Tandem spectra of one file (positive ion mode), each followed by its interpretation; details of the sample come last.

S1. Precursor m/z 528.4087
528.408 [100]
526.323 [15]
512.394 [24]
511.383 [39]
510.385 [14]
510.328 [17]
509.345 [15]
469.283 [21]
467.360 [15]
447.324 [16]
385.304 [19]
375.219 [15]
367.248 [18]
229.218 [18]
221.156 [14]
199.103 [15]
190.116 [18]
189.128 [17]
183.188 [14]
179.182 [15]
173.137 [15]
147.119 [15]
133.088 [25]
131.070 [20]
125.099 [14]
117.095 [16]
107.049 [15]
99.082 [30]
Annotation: Neutral losses: NH3 to 511.383. Ion formula probably C26H58NO9+. This scan alone may not settle the call. tR 6.3 min.

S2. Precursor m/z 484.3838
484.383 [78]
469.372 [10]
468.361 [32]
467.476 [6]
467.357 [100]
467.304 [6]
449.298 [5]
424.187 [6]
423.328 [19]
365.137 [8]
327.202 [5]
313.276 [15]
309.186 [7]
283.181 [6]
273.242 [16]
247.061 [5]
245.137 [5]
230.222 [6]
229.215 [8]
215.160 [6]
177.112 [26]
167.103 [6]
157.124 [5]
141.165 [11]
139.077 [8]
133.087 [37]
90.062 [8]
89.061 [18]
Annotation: Neutral losses: NH3 to 467.357. Ion formula probably C24H54NO8+. This ion alone may not settle the call. tR 6.2 min.

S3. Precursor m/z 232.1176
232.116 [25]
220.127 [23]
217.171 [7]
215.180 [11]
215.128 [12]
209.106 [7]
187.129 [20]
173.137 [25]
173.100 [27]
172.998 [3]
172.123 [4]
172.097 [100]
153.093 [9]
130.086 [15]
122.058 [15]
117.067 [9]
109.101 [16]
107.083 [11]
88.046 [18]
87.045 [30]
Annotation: Neutral losses: C2H4O2 to 172.097. Ion formula probably C10H18NO5+. This scan alone may not settle the call. tR 6.0 min.

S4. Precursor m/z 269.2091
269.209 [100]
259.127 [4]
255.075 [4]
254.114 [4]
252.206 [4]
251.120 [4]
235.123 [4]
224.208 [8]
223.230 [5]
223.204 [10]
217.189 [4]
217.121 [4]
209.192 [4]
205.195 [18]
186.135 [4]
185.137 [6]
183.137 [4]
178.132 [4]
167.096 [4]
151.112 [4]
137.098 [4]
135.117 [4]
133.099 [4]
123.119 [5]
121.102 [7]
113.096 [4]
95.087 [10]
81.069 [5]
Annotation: Neutral losses: CH2O2 to 223.204. Composition C14H30NaO3+; not identified further. This ion alone may not settle the call. tR 6.1 min.

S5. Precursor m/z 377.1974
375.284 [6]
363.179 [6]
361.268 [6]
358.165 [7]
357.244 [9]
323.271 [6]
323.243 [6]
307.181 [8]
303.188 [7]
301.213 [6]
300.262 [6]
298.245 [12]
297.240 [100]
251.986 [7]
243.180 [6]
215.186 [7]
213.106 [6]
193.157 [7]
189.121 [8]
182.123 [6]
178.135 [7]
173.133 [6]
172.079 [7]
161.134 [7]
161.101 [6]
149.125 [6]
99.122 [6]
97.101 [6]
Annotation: Neutral losses: SO3 to 297.240. Ion formula probably C16H34NaO6S+. tR 6.0 min.
Ranked candidates for C16H34O6S [M+Na]+: 2-(2-dodecoxyethoxy)ethyl hydrogen sulfate, CCCCCCCCCCCCOCCOCCOS(=O)(=O)O: 38%; something else: 62%

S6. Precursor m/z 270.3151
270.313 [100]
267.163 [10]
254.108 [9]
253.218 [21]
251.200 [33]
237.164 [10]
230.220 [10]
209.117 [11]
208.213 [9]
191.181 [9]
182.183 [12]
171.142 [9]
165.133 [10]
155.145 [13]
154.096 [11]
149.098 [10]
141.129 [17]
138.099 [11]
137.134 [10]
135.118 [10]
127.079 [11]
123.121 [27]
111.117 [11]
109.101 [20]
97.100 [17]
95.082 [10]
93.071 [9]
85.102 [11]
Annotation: Formula: undetermined. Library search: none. tR 6.3 min.

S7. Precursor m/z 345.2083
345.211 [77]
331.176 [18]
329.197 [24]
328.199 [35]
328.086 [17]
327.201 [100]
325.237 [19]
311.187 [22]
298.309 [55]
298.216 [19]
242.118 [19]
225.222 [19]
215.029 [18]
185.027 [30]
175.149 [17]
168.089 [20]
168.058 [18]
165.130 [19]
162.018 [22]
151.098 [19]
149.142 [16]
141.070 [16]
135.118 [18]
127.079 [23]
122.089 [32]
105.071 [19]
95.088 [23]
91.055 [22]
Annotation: Small ions: 141.070 C11H9+, 135.118 C10H15+, 105.071 C8H9+, 91.055 C7H7+. Formula: undetermined. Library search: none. tR 6.1 min.

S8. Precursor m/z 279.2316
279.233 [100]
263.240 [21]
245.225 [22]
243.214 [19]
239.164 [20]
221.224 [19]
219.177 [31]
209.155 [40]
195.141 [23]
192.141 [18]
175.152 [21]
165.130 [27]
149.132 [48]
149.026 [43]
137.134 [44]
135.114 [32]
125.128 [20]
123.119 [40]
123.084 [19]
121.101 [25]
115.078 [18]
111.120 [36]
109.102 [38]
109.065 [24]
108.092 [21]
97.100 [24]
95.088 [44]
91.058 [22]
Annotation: Composition C18H31O2+; not identified further. This scan alone may not settle the call. Some main peaks are unassigned, so the spectrum may be mixed. tR 6.3 min.

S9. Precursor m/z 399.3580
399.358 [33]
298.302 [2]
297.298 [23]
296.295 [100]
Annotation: Likely pendecamaine, CCCCCCCCCCCCCCCC(=O)NCCC[N+](C)(C)CC(=O)[O-] or a close isomer (C23H46N2O3, [M+H]+). tR 6.0 min.
Ranked candidates for C23H46N2O3 [M+H]+: pendecamaine, CCCCCCCCCCCCCCCC(=O)NCCC[N+](C)(C)CC(=O)[O-]: 80%; something else: 20%

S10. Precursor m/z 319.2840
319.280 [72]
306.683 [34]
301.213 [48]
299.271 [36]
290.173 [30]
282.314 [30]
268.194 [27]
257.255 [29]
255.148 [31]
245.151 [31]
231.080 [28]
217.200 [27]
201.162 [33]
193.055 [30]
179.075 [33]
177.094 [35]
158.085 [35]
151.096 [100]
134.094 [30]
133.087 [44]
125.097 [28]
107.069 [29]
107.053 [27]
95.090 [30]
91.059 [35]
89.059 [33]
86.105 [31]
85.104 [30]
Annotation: Small ions: 133.087 C6H13O3+, 89.059 C4H9O2+. Formula: undetermined. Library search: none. tR 6.1 min.

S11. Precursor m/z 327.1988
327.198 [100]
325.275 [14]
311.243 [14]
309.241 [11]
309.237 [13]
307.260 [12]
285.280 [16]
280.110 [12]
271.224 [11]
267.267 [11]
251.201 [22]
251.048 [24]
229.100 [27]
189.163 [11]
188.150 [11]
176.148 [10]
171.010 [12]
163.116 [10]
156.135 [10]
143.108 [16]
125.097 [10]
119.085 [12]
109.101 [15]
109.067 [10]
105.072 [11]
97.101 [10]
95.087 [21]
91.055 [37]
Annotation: Ion formula probably C18H31O3S+. This scan alone may not settle the call. tR 6.1 min.

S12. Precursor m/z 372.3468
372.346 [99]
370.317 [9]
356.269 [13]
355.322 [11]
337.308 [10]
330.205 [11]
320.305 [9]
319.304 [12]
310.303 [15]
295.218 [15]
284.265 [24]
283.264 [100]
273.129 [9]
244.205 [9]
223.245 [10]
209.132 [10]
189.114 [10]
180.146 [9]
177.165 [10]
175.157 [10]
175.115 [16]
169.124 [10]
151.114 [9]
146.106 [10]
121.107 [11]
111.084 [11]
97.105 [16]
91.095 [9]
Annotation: Neutral losses: H2O + NH3 to 337.308. Ion formula probably C22H46NO3+. tR 6.4 min.

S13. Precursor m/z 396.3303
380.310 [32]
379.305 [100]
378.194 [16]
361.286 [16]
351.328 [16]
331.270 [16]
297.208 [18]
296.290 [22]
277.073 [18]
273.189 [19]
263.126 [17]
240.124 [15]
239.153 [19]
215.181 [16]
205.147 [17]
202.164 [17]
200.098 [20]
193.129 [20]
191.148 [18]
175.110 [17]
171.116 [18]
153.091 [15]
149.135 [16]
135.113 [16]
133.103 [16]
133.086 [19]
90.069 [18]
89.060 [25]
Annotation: Ion formula probably C20H46NO6+. This scan alone may not settle the call. Some main peaks are unassigned, so the spectrum may be mixed. tR 6.3 min.

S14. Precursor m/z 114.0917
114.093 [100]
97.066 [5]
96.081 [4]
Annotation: Neutral losses: NH3 to 97.066, H2O to 96.081. Composition C6H12NO+; not identified further. This scan alone may not settle the call. tR 6.3 min.

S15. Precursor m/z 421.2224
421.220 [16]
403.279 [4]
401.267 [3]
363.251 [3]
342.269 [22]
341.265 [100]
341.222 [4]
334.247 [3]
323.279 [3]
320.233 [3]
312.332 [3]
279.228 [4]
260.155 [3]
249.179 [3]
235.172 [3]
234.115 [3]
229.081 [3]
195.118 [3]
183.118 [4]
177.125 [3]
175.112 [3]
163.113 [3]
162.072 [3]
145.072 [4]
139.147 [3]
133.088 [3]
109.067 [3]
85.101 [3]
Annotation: Neutral losses: SO3 to 341.265. Ion formula probably C18H38NaO7S+. tR 6.1 min.
Ranked candidates for C18H38O7S [M+Na]+: 2-[2-(2-dodecoxyethoxy)ethoxy]ethyl hydrogen sulfate, CCCCCCCCCCCCOCCOCCOCCOS(=O)(=O)O: 38%; something else: 62%

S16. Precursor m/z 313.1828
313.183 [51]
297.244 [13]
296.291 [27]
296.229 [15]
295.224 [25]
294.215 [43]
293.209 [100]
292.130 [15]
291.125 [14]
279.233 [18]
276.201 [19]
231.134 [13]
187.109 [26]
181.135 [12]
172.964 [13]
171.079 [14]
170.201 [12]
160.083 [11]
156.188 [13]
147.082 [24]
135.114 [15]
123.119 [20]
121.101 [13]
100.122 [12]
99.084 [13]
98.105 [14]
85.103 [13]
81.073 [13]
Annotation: Small ions: 121.101 C9H13+. Formula: undetermined. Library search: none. tR 5.9 min.

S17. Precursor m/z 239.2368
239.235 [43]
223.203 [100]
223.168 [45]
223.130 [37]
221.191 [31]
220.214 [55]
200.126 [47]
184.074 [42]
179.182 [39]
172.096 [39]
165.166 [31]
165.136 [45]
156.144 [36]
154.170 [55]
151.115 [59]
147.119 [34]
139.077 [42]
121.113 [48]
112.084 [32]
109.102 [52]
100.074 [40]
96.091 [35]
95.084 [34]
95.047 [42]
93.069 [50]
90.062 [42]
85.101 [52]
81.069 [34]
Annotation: Small ions: 109.102 C8H13+, 85.101 C6H13+. Formula: undetermined. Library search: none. tR 6.0 min.

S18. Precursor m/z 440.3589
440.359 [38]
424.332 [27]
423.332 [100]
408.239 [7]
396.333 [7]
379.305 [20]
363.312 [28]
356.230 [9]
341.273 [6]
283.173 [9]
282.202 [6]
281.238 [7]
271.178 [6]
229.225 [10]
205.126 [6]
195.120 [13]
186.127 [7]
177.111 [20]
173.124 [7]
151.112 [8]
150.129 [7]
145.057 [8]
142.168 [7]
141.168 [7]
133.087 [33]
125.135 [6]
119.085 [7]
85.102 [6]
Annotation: Neutral losses: NH3 to 423.332. [M+NH4]+ of C22H46O7; a weak lead is CCCCCCCCCCOCCOCCOCCOCCOCCOCCO or something close to it. Class: Organooxygen compounds. This scan alone may not settle the call. tR 6.3 min.
Ranked candidates for C22H46O7 [M+NH4]+: CCCCCCCCCCOCCOCCOCCOCCOCCOCCO: 56%; CC(C)CCCCCCCOCCOCCOCCOCCOCCOCCO: 5%; CCCCCC(CCC)COCCOCCOCCOCCOCCOCCO: 3%; something else: 36%

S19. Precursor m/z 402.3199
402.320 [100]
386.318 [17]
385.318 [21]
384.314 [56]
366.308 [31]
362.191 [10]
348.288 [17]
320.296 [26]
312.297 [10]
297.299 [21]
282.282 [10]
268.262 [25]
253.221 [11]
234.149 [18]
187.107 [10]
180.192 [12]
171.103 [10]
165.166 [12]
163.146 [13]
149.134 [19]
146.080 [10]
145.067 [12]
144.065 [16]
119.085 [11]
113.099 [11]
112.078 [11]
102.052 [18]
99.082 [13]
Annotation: Neutral losses: 3 H2O to 348.288. Ion formula probably C22H44NO5+. This scan alone may not settle the call. tR 6.0 min.

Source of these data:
Source: Homo sapiens
Acquired on: maXis
Study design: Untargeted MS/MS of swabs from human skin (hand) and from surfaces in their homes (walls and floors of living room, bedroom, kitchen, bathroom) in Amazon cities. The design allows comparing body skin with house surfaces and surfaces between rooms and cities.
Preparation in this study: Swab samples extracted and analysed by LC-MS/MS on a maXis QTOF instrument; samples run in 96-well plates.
This injection: material: skin of right hand
Data set: Amazon skin and environmental samples
